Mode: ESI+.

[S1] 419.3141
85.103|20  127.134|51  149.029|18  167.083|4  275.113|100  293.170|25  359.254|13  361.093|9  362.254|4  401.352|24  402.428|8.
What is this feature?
Ion formula probably C26H43O4+. A better scan would help confirm this. Much of the strong signal is not assigned to this ion. It comes off at 83.9 min.

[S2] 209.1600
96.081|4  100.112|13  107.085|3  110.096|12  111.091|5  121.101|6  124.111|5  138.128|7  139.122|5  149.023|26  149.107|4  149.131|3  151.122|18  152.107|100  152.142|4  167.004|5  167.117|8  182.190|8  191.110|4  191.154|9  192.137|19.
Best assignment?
No formula scored well. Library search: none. It comes off at 84.0 min.

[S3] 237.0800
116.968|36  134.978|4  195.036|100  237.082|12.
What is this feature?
Probably not a sample metabolite as such: calcium adduct ion, CaC8H21O3S+. It comes off at 84.2 min.

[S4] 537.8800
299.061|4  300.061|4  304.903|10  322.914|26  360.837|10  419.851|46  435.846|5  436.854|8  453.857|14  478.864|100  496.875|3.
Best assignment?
Likely inorganic or metal-containing ion. It comes off at 84.0 min.

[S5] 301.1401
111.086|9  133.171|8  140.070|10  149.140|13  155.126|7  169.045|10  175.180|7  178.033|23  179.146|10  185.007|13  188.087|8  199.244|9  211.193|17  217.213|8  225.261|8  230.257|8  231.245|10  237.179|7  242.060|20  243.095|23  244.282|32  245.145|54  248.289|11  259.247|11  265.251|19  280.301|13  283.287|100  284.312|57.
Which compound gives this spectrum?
By mass alone: 149.140 C5H17N4O+, 140.070 C7H10NO2+. No formula scored well. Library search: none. It comes off at 83.6 min.

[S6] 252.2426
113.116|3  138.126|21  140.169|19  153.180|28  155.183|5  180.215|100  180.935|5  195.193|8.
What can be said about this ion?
The ion is C15H30N3+. A better scan would help confirm this. Much of the strong signal is not assigned to this ion. It comes off at 84.1 min.

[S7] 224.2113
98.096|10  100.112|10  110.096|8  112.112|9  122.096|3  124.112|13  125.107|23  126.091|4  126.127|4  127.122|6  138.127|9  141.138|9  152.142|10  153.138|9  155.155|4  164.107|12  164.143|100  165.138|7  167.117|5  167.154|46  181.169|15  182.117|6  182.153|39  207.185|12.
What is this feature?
Likely formula C13H25N3 ([M+H]+, ion C13H26N3+). It comes off at 83.9 min.
Peak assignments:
  m/z 98.096 C6H12N+
  m/z 100.112 C6H14N+
  m/z 110.096 C7H12N+
  m/z 112.112 C7H14N+
  m/z 124.112 C8H14N+
  m/z 125.107 C7H13N2+ (loss of C6H13N)
  m/z 126.127 C8H16N+ (loss of C5H10N2)
  m/z 127.122 C7H15N2+ (loss of C6H11N)
  m/z 138.127 C9H16N+ (loss of C4H10N2)
  m/z 141.138 C8H17N2+ (loss of C5H9N)
  m/z 152.142 C10H18N+ (loss of C3H8N2)
  m/z 153.138 C9H17N2+ (loss of C4H9N)
  m/z 164.143 C11H18N+ (loss of C2H8N2)
  m/z 165.138 C10H17N2+ (loss of C3H9N)
  m/z 167.154 C10H19N2+ (loss of C3H7N)
  m/z 181.169 C11H21N2+ (loss of C2H5N)
  m/z 207.185 C13H23N2+ (loss of NH3)
Chance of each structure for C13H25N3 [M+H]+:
  0.11 CC(C)C1N2CC3(C)CN1CC(C)(C2)C3N
  0.89 none of these

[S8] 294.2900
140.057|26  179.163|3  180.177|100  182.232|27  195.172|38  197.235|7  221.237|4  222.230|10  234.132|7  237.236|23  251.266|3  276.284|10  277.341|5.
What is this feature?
The ion is C18H36N3+. A better scan would help confirm this. Much of the strong signal is not assigned to this ion. It comes off at 84.6 min.

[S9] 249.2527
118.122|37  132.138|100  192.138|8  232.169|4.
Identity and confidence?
By mass alone: 132.138 C7H18NO+, 118.122 C6H16NO+. No formula scored well. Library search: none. It comes off at 84.6 min.

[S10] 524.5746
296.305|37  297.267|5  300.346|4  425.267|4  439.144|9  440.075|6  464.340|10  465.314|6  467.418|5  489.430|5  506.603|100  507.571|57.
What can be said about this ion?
Ion formula probably C35H74NO+. It comes off at 84.0 min.

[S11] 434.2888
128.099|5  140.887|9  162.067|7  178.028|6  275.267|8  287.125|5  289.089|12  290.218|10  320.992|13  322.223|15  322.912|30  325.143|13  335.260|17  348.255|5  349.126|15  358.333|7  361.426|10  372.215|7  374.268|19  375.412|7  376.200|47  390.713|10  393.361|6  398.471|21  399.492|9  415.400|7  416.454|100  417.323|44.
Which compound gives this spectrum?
Ion formula probably C25H40NO5+. Much of the strong signal is not assigned to this ion. It comes off at 84.5 min.

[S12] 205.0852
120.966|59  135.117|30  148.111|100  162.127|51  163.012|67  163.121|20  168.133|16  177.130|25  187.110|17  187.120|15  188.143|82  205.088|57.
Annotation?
No formula scored well. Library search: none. It comes off at 84.6 min.

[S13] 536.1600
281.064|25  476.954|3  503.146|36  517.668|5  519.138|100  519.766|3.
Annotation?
Likely siloxane background ion. A better scan would help confirm this. It comes off at 84.0 min.

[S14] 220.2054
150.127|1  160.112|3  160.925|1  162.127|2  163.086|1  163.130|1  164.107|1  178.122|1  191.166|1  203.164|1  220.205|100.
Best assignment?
Ion formula probably C15H26N+. It comes off at 84.5 min.

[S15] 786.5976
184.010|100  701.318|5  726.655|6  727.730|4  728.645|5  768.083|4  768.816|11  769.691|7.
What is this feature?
Ion formula probably C44H85NO8P+. It comes off at 84.4 min.

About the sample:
Organism: Homo sapiens
MS platform: LTQ Orbitrap Velos
Preparation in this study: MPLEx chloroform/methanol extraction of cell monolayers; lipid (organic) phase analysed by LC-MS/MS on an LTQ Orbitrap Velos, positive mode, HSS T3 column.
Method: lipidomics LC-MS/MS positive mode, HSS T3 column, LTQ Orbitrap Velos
Treatment: icMERS-CoV infection
Material: primary human airway epithelial cells
Time: 24 h
Dataset: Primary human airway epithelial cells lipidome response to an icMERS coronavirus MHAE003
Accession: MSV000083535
